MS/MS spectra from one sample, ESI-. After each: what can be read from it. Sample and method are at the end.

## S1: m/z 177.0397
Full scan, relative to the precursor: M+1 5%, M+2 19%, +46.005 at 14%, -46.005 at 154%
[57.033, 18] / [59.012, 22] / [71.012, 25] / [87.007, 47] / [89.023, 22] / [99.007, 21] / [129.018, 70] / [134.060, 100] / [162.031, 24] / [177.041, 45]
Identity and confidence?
Composition C6H9O6-; not identified further. RT 9.7 min. Energy setting: 30.
Peaks:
- 57.033 = C3H5O-
- 59.012 = C2H3O2-
- 71.012 = C3H3O2-
- 87.007 = C3H3O3-
- 89.023 = C3H5O3-
- 99.007 = C4H3O3-
- 129.018 = C5H5O4-

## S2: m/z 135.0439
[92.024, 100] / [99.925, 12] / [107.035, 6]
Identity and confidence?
Likely formula C8H8O2 ([M-H]-, ion C8H7O2-). The spectrum may be mixed. RT 9.8 min. Energy setting: 30.

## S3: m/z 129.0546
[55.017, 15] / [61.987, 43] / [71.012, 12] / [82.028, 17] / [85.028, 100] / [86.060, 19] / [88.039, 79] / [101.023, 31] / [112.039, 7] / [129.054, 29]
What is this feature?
Neutral losses: C2H4 to 101.023. Small ions: 88.039 C3H6NO2-, 71.012 C3H3O2-, 55.017 C3H3O-. The spectrum may be mixed. RT 9.7 min. Energy setting: 30.

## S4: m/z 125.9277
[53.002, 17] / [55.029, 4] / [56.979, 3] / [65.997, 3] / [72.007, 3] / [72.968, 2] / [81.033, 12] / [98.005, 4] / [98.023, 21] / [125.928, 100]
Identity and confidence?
No confident match or formula. The spectrum may be mixed. RT 9.7 min. Energy setting: 30.

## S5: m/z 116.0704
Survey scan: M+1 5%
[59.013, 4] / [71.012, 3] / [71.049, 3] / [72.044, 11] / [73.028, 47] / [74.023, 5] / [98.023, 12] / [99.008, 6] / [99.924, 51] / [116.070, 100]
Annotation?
Likely formula C5H11NO2 ([M-H]-, ion C5H10NO2-). RT 9.8 min. Energy setting: 30.

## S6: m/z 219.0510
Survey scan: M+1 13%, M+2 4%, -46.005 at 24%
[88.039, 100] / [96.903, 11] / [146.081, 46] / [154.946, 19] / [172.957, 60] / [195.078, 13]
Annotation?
Small ions: 88.039 C3H6NO2-. RT 9.8 min. Energy setting: 30.

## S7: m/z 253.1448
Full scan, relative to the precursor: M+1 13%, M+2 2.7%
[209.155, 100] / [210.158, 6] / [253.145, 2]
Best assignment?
Likely formula C14H22O4 ([M-H]-, ion C14H21O4-). This scan alone may not settle the call. RT 9.6 min. Energy setting: 30.
Possible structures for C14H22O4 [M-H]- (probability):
- C=C1C(=O)OC(CCCCCCCC)C1C(=O)O 0.12
- none of these 0.88
Peaks:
- 209.155 = C13H21O2-
- 253.145 = precursor

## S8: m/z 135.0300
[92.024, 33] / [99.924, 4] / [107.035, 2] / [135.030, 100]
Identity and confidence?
Composition C5H3N4O-; not identified further. This scan alone may not settle the call. The spectrum may be mixed. RT 9.8 min. Energy setting: 30.
Peaks:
- 92.024 = C4H2N3-
- 107.035 = C4H3N4-
- 135.030 = precursor

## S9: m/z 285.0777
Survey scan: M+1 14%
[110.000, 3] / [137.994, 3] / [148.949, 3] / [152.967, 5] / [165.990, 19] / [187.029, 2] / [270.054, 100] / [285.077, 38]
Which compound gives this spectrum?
Likely iron adduct ion: FeC13H20NONa-. RT 9.7 min. Energy setting: 30.

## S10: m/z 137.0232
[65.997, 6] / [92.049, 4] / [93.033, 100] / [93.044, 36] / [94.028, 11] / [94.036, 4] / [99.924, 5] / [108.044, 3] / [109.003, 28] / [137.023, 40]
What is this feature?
Tentative composition C7H5O3-. This spectrum alone may not be enough to confirm it. The spectrum may be mixed. RT 9.8 min. Energy setting: 30.
Possible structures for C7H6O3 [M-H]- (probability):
- Salicylic acid, O=C(O)c1ccccc1O 0.15
- 3-hydroxybenzoic acid, O=C(O)c1cccc(O)c1 0.13
- 4-Hydroxybenzoic acid, O=C(O)c1ccc(O)cc1 0.11
- none of these 0.61
Peaks:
- 93.033 = C6H5O-
- 137.023 = precursor

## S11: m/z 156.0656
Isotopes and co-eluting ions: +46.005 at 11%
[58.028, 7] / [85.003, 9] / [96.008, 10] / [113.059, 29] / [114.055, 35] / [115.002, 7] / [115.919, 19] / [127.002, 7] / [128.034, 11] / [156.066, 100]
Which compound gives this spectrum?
Tentatively N-acetylproline, CC(=O)N1CCCC1C(=O)O (C7H11NO3, [M-H]-). RT 9.8 min. Energy setting: 30.
Possible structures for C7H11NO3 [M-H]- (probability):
- N-acetylproline, CC(=O)N1CCCC1C(=O)O 0.62
- none of these 0.38
Peaks:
- 58.028 = C2H4NO-
- 96.008 = C4H2NO2-
- 113.059 = C6H9O2-
- 114.055 = C5H8NO2-
- 128.034 = C5H6NO3-
- 156.066 = precursor

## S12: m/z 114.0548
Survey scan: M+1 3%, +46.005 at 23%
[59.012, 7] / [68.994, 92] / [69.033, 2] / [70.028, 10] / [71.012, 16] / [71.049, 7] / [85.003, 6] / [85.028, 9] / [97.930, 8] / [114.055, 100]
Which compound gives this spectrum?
Likely formula C5H9NO2 ([M-H]-, ion C5H8NO2-). RT 9.7 min. Energy setting: 30.

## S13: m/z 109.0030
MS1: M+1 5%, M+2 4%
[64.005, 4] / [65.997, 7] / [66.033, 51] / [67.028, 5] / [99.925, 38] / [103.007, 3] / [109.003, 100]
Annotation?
Tentative composition C4HN2O2-. May be an in-source fragment. RT 9.8 min. Energy setting: 30.

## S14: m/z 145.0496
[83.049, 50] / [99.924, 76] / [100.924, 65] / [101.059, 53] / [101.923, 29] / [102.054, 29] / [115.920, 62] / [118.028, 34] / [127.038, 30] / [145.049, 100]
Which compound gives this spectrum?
Tentative composition C6H9O4-. May be an in-source fragment. The spectrum may be mixed. RT 9.8 min. Energy setting: 30.

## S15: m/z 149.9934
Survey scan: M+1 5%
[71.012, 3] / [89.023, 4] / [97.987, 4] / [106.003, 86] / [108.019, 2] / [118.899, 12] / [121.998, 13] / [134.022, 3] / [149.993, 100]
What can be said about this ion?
Likely formula C5HN3O3 ([M-H]-, ion C5N3O3-). RT 9.7 min. Energy setting: 30.
Possible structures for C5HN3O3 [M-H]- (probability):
- [1,3]oxazolo[5,4-d]pyrimidine-2,5-dione, O=C1N=CC2=NC(=O)OC2=N1 0.06
- [1,2]oxazolo[3,4-d]pyridazine-3,7-dione, O=C1N=NC=C2C(=O)ON=C12 0.05
- none of these 0.89
Peaks:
- 106.003 = C4N3O-
- 121.998 = C4N3O2-
- 149.993 = precursor

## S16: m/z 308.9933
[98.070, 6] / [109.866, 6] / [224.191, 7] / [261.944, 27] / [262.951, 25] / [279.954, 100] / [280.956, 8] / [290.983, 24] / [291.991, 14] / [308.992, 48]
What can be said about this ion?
Reads as inorganic or metal-containing ion. RT 9.7 min. Energy setting: 30.

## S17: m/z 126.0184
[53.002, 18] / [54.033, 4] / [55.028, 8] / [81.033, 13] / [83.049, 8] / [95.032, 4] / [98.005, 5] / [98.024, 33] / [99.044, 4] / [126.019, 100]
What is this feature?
Likely formula C5H5NO3 ([M-H]-, ion C5H4NO3-). The spectrum may be mixed. RT 9.6 min. Energy setting: 30.
Peaks:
- 53.002 = C3HO-
- 54.033 = C3H4N-
- 98.024 = C4H4NO2-
- 126.019 = precursor

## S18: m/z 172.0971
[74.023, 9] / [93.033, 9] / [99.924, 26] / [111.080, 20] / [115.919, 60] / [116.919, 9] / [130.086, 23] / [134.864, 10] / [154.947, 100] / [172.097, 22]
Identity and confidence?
Likely formula C8H15NO3 ([M-H]-, ion C8H14NO3-). Much of the strong signal is not assigned to this ion. The spectrum may be mixed. RT 9.7 min. Energy setting: 30.

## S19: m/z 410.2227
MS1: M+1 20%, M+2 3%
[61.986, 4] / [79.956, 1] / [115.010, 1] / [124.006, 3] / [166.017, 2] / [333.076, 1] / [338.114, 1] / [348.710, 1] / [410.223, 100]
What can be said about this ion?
Ranked ion formulas (unconfirmed): C17H37N3O4PS-, score 0.13. RT 9.7 min. Energy setting: 30.

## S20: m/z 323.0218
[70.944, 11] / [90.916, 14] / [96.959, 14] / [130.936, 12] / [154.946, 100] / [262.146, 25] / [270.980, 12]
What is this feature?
Reads as inorganic or metal-containing ion. RT 9.8 min. Energy setting: 30.

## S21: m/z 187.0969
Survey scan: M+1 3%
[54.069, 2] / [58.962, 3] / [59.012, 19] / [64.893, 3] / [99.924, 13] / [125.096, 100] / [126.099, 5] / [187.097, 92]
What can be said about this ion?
Tentatively Azelaic acid, O=C(O)CCCCCCCC(=O)O (C9H16O4, [M-H]-). Likely class: Fatty Acyls. RT 9.7 min. Energy setting: 30.
Possible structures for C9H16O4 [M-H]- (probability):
- Azelaic acid, O=C(O)CCCCCCCC(=O)O 0.54
- 3-ethylheptanedioic acid, CCC(CCCC(=O)O)CC(=O)O 0.06
- 3,4-dimethylheptanedioic acid, CC(CCC(=O)O)C(C)CC(=O)O 0.05
- none of these 0.35
Peaks:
- 59.012 = C2H3O2-
- 125.096 = C8H13O-
- 187.097 = precursor

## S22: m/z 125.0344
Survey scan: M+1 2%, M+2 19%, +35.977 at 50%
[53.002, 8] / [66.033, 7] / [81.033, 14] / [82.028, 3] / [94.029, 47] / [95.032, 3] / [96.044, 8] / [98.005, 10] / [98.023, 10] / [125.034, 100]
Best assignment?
Likely formula C5H6N2O2 ([M-H]-, ion C5H5N2O2-). RT 9.7 min. Energy setting: 30.

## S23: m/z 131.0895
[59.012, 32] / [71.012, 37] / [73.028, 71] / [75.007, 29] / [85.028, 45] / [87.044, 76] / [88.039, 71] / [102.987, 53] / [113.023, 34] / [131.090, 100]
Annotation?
Not annotated. The spectrum may be mixed. RT 9.7 min. Energy setting: 30.

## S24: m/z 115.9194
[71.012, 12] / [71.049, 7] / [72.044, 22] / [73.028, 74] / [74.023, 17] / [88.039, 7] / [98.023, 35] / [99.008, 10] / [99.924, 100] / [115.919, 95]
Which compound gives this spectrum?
Not annotated. The spectrum may be mixed. RT 9.7 min. Energy setting: 30.

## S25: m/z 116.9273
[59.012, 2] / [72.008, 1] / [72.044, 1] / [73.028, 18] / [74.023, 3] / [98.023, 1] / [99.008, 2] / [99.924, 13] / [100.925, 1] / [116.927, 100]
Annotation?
Not annotated. RT 9.8 min. Energy setting: 30.

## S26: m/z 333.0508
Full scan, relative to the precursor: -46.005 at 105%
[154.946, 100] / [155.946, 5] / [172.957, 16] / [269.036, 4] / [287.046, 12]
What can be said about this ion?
Reads as inorganic or metal-containing ion. RT 9.8 min. Energy setting: 30.

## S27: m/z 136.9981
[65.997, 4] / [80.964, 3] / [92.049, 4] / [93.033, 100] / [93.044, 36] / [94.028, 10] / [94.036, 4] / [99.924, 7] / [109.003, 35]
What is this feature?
Tentative composition C5HN2O3-. This ion alone may not settle the call. The spectrum may be mixed. RT 9.7 min. Energy setting: 30.

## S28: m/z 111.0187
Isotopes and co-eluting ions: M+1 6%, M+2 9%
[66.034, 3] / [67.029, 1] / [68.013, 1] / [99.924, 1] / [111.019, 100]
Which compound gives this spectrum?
Likely formula C4H4N2O2 ([M-H]-, ion C4H3N2O2-). RT 9.8 min. Energy setting: 30.

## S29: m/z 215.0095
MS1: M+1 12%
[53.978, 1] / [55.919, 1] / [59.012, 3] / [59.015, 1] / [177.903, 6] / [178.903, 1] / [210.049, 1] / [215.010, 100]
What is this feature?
Reads as inorganic or metal-containing ion. This scan alone may not settle the call. RT 9.7 min. Energy setting: 30.

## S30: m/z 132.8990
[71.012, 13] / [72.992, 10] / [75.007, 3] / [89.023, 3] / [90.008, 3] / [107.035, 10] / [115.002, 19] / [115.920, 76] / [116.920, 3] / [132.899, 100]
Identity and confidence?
Unassigned. The spectrum may be mixed. RT 9.8 min. Energy setting: 30.

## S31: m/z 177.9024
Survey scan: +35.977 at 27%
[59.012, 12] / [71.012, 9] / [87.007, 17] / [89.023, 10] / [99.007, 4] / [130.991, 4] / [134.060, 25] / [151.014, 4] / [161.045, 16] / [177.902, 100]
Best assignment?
No confident match or formula. RT 9.8 min. Energy setting: 30.

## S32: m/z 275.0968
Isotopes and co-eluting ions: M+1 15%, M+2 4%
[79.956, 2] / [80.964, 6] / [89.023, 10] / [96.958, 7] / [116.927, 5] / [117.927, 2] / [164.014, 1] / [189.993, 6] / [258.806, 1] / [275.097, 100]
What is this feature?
Small ions: 89.023 C3H5O3-. Often a marker: 89.023 (lactate); isomers are possible. Ranked ion formulas (unconfirmed): C12H19O5S-, score 0.17. RT 9.7 min. Energy setting: 30.

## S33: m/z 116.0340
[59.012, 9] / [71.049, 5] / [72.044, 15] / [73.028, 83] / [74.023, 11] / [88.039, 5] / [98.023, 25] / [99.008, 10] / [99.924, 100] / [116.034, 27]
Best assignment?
Likely formula C4H7NO3 ([M-H]-, ion C4H6NO3-). The spectrum may be mixed. RT 9.7 min. Energy setting: 30.
Possible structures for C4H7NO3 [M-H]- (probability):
- Succinamic acid, NC(=O)CCC(=O)O 0.31
- 3-amino-2-methyl-3-oxopropanoic acid, CC(C(N)=O)C(=O)O 0.05
- none of these 0.64
Peaks:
- 59.012 = C2H3O2-
- 72.044 = C3H6NO-
- 73.028 = C3H5O2-
- 74.023 = C2H4NO2-
- 88.039 = C3H6NO2-
- 98.023 = C4H4NO2-
- 99.008 = C4H3O3-
- 116.034 = precursor

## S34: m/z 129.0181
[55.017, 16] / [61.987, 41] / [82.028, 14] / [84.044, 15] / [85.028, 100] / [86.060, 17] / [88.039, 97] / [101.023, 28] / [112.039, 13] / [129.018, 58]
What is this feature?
Tentative composition C5H5O4-. May be an in-source fragment. The spectrum may be mixed. RT 9.7 min. Energy setting: 30.

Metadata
Sample origin: Mus musculus
Acquired on: Thermo Q Exactive Orbitrap
Sample metadata: treatment: sham surgery; time: day 21 after surgery; method: negative mode; material: kidney; strain: C57BL/6
Dataset: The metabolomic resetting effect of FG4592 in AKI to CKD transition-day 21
